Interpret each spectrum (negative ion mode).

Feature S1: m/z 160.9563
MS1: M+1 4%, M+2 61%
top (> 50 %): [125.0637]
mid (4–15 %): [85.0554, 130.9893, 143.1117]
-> Tentative composition C6H3Cl2O-. This scan alone may not settle the call. Much of the strong signal is not assigned to this ion. tR 44.9 min. Energy setting: 35.

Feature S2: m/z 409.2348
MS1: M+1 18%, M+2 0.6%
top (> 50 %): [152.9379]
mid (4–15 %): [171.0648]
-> Tentative composition C19H38O7P-. This scan alone may not settle the call. Much of the strong signal is not assigned to this ion. tR 44.9 min. Energy setting: 35.

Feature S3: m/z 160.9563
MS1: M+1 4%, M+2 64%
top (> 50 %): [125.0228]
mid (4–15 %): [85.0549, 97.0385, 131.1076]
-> Tentative composition C6H3Cl2O-. This scan alone may not settle the call. Much of the strong signal is not assigned to this ion. tR 44.9 min. Energy setting: 35.

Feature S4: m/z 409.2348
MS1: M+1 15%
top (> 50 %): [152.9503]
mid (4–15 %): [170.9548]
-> Tentative composition C19H38O7P-. This scan alone may not settle the call. Much of the strong signal is not assigned to this ion. tR 44.9 min. Energy setting: 35.

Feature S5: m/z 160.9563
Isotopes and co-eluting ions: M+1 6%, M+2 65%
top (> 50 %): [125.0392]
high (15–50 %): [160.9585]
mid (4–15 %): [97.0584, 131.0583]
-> Composition C6H3Cl2O-; not identified further. This scan alone may not settle the call. Much of the strong signal is not assigned to this ion. tR 44.9 min. Energy setting: 35.

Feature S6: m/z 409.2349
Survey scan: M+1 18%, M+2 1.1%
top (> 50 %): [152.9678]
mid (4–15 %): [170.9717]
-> Tentative composition C19H38O7P-. This scan alone may not settle the call. Much of the strong signal is not assigned to this ion. tR 44.9 min. Energy setting: 35.

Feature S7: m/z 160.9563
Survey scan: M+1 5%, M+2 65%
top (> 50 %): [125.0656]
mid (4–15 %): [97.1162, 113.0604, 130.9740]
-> Composition C6H3Cl2O-; not identified further. This scan alone may not settle the call. Much of the strong signal is not assigned to this ion. tR 45.0 min. Energy setting: 35.

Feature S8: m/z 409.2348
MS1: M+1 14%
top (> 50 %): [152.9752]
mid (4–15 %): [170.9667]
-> A weak lead: LPA 16:0, C19H39O7P, [M-H]-. This scan alone may not settle the call. Confidence 0.59. tR 45.0 min. Energy setting: 35.

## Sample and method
Listed for the study as a whole: Jatropha curcas, blank sample
Mass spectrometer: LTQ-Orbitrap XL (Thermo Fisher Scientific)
Sample metadata: organism: Jatropha curcas; dev stage: stage 2; tissue: fruit; isolate: KDRI2022_SE15_JC0002
Study: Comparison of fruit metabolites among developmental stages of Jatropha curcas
